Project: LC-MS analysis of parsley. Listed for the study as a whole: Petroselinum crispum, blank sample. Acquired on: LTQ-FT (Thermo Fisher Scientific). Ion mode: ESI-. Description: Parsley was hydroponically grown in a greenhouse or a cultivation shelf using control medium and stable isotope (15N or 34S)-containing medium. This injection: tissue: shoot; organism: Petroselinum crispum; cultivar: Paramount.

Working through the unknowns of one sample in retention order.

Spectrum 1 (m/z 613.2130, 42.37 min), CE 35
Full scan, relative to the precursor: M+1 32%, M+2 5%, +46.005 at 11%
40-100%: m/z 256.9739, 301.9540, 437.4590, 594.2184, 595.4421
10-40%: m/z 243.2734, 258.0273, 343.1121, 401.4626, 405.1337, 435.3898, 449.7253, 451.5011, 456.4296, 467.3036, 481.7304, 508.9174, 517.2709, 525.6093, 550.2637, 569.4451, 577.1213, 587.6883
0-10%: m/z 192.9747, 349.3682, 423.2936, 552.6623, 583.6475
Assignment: Tentative composition C28H37O15-. A better scan would help confirm this. Much of the strong signal is not assigned to this ion.

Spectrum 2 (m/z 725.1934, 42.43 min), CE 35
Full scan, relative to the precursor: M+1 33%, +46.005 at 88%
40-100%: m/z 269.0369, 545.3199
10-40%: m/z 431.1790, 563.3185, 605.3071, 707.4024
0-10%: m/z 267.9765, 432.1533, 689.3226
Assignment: Tentative composition C32H37O19-. This ion alone may not settle the call. Much of the strong signal is not assigned to this ion.

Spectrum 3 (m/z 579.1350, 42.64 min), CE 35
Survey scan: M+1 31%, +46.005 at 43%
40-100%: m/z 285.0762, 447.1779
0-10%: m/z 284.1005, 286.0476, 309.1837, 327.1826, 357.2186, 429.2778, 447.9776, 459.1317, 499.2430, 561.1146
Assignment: Tentative composition C26H27O15-. Estimated probability 0.77.
Assigned peaks: 285.0762: C16H13O5-

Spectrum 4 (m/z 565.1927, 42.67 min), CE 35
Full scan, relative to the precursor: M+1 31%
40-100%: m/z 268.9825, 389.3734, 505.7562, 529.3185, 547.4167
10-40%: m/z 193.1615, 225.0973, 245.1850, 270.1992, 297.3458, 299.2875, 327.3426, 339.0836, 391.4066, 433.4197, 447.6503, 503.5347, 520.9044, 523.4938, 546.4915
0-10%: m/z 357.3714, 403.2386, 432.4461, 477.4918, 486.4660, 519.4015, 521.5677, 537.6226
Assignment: Tentative composition C27H33O13-. Much of the strong signal is not assigned to this ion.

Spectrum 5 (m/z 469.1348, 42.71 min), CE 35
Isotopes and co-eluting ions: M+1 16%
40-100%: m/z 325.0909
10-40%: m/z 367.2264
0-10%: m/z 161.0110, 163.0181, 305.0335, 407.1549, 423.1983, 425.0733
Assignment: Ranked ion formulas (unconfirmed): C15H26N4O11P- (score 0.09, explains 74%).

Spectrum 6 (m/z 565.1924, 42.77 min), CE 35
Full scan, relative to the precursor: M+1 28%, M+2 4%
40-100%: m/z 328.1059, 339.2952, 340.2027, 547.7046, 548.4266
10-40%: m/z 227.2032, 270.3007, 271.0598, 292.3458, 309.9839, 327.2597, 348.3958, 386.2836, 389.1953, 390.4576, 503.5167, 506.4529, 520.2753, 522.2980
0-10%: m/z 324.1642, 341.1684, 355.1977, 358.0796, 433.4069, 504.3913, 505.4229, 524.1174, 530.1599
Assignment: Tentative composition C27H33O13-. Much of the strong signal is not assigned to this ion.

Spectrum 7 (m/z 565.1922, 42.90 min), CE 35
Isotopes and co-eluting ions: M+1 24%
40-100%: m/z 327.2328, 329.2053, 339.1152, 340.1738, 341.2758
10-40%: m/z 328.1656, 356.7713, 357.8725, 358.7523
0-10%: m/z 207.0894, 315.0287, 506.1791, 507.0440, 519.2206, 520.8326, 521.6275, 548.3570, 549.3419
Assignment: Ranked ion formulas (unconfirmed): C22H38N4O7PS2- (score 0.22, explains 65%).

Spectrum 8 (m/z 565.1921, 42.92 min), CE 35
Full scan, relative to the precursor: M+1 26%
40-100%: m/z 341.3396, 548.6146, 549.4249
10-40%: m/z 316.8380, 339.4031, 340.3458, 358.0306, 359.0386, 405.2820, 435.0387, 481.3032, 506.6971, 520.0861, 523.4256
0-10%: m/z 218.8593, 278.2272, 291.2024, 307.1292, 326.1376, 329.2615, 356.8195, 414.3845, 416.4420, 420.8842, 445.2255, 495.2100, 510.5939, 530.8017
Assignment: Tentative composition C27H33O13-. Much of the strong signal is not assigned to this ion.

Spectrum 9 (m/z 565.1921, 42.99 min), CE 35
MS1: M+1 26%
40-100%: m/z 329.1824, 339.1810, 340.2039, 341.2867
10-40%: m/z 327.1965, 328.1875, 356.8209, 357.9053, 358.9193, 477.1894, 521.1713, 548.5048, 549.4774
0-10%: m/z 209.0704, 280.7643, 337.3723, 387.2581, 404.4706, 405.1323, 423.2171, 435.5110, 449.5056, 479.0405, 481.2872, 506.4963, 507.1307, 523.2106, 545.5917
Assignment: Tentative composition C27H33O13-.

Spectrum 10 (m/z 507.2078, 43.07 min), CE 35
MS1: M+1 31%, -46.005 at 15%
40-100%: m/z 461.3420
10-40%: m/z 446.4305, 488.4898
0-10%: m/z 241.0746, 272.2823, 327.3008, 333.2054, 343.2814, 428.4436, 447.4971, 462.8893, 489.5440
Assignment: Composition C22H35O13-; not identified further. A better scan would help confirm this. Much of the strong signal is not assigned to this ion.

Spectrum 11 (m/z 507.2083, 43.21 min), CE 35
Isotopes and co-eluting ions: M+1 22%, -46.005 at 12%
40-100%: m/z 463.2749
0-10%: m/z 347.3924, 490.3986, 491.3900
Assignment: Tentative composition C22H35O13-. A better scan would help confirm this. Much of the strong signal is not assigned to this ion.

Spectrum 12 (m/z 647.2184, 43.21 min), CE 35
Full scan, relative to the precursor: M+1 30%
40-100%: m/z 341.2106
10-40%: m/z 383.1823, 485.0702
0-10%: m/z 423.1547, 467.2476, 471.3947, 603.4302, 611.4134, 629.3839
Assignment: Ranked ion formulas (unconfirmed): C22H40N4O16P- (score 0.16, explains 64%).

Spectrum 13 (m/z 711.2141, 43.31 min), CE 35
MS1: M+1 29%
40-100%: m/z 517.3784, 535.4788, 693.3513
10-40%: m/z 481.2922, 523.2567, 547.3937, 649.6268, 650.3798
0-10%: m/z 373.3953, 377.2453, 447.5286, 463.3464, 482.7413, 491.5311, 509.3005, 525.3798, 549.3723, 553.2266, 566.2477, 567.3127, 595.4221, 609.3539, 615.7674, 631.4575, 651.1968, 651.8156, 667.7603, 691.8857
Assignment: Tentative composition C32H39O18-. Much of the strong signal is not assigned to this ion.

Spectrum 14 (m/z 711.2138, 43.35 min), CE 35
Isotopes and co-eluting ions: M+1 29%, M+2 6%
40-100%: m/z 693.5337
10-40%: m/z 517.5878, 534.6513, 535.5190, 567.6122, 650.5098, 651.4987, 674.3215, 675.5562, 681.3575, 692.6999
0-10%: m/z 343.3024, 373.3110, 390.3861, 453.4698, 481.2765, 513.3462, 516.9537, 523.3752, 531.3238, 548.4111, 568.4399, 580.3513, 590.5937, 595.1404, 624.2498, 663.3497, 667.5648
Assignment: Tentative composition C32H39O18-. Much of the strong signal is not assigned to this ion.

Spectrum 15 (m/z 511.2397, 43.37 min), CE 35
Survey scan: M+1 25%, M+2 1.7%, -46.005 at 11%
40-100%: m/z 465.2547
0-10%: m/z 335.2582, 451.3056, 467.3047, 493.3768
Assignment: Tentative composition C22H39O13-. This ion alone may not settle the call. Much of the strong signal is not assigned to this ion.
